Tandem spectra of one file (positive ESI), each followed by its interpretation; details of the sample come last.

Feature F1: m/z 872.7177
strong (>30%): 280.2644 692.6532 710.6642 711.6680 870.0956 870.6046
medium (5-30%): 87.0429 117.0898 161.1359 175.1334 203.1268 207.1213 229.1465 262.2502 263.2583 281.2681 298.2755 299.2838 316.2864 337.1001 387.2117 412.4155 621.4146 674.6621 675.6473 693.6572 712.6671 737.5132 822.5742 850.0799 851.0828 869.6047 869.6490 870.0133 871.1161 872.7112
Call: Composition C50H98NO10+; not identified further. This scan alone may not settle the call. Eluted at 559 s.

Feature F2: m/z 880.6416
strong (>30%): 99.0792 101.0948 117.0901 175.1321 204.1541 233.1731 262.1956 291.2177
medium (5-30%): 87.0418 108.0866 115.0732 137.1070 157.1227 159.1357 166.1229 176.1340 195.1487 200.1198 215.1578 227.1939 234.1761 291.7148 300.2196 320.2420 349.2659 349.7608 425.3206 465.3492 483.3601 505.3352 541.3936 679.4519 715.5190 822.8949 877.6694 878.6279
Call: Fragments with one fitting formula: 166.1229 C10H16NO+, 157.1227 C9H17O2+, 137.1070 C8H13N2+. Eluted at 560 s.

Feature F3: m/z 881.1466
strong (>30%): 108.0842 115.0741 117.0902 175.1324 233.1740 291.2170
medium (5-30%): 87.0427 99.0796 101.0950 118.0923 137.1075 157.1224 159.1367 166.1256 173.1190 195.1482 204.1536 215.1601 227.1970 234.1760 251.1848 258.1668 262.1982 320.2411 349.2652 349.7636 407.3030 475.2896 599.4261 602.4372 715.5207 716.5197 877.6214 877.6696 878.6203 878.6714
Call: Fragments with one fitting formula: 157.1224 C9H17O2+, 137.1075 C8H13N2+. Eluted at 561 s.

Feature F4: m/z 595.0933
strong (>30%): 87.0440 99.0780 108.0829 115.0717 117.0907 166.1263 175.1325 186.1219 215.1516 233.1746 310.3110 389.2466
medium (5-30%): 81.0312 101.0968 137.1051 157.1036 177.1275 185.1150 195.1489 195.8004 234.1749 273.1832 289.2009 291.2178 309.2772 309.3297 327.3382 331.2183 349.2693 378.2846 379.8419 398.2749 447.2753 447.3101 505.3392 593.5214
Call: Fragments with one fitting formula: 101.0968 C6H13O+, 87.0440 C4H7O2+. Eluted at 561 s.

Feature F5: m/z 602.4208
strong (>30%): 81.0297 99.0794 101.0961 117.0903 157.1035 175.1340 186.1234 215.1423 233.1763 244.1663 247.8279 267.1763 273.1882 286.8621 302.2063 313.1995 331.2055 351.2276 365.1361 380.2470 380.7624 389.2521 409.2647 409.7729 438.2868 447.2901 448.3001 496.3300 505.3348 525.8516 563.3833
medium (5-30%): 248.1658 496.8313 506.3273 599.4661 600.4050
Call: Fragments with one fitting formula: 101.0961 C6H13O+. Eluted at 563 s.

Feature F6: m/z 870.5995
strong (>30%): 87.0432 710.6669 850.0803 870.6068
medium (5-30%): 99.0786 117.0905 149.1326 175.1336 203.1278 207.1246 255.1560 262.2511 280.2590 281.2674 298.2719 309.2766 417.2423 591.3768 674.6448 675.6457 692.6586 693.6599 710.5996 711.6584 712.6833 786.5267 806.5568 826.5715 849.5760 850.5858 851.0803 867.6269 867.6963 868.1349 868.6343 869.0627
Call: Fragments with one fitting formula: 149.1326 C11H17+, 87.0432 C4H7O2+. Eluted at 563 s.

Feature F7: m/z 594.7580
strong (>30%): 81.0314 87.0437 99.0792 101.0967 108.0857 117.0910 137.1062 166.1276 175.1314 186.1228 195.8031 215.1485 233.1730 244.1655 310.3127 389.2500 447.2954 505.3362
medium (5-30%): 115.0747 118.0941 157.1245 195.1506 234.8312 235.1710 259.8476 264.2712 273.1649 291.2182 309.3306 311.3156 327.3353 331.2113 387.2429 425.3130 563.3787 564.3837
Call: Fragments with one fitting formula: 117.0910 C6H13O2+, 101.0967 C6H13O+, 87.0437 C4H7O2+. Eluted at 564 s.

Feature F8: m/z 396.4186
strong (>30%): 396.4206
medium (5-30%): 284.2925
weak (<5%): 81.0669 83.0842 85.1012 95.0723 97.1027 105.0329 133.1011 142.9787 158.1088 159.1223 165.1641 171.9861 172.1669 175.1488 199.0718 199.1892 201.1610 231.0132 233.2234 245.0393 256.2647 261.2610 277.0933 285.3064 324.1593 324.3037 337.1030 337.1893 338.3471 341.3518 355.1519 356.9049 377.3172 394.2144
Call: Best ion formula, uncertain: C26H54NO+. This scan alone may not settle the call. Eluted at 564 s.

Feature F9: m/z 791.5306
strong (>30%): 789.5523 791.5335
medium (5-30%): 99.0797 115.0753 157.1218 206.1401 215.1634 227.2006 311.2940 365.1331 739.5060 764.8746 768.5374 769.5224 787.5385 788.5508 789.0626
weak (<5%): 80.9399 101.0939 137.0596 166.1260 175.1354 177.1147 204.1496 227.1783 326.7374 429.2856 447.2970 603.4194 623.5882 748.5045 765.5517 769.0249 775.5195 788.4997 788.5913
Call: Best ion formula, uncertain: C45H75O11+. Eluted at 567 s.

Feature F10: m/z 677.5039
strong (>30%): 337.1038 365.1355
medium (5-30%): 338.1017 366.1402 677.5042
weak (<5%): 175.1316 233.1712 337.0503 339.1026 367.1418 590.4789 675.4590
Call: Best ion formula, uncertain: C37H70N2NaO7+. Eluted at 567 s.

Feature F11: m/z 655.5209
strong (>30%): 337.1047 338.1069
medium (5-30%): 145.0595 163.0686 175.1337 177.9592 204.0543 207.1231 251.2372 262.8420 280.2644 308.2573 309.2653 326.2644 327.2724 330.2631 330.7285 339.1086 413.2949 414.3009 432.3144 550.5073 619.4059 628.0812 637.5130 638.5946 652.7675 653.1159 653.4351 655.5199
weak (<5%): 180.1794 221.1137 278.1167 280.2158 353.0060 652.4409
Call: Best ion formula, uncertain: C37H71N2O7+. This scan alone may not settle the call. Eluted at 567 s.

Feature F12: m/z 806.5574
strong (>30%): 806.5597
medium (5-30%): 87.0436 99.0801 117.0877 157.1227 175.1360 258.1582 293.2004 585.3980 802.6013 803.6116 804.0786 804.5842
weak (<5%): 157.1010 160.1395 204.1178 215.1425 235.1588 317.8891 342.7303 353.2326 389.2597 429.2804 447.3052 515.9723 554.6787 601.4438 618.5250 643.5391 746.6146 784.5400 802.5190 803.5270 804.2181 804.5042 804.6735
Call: Fragments with one fitting formula: 157.1227 C9H17O2+, 157.1010 C12H13+, 87.0436 C4H7O2+. Eluted at 568 s.

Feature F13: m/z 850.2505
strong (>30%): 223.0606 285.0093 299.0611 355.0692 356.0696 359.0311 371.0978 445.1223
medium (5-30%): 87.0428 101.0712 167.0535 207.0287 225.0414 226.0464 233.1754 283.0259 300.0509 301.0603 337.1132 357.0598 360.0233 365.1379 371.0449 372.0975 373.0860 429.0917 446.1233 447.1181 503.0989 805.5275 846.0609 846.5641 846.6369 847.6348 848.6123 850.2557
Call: Reads as siloxane background ion. This scan alone may not settle the call. (p = 0.93). Eluted at 568 s.

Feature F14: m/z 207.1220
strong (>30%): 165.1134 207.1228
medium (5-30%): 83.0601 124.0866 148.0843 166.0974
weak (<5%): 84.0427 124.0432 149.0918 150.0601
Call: C10H15N4O+; most likely C10H14N4O as [M+H]+. No structure assigned. (p = 0.82). Eluted at 568 s.
Peak assignments: 83.0601 C4H7N2+ | 124.0866 C6H10N3+ (loss of C4H5NO) | 165.1134 C8H13N4+ (loss of C2H2O) | 166.0974 C8H12N3O+ (loss of C2H3N) | 207.1228 precursor

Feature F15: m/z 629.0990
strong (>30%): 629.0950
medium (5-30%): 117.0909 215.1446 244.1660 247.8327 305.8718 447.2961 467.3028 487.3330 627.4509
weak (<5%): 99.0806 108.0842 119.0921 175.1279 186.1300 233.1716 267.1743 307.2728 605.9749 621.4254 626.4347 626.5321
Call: Reads as inorganic or metal-containing ion. This scan alone may not settle the call. (p = 0.74). Eluted at 569 s.

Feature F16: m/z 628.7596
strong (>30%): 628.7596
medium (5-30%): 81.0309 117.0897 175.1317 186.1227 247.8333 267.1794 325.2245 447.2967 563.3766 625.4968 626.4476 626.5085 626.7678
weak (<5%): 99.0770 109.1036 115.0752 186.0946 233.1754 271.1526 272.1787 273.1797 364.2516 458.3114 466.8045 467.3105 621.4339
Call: Reads as inorganic or metal-containing ion. This scan alone may not settle the call. (p = 0.77). Eluted at 570 s.

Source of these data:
Sample origin: Homo sapiens
Mass spectrometer: maXis
Sample: material: feces
Study: Danone fermentation study
Accession: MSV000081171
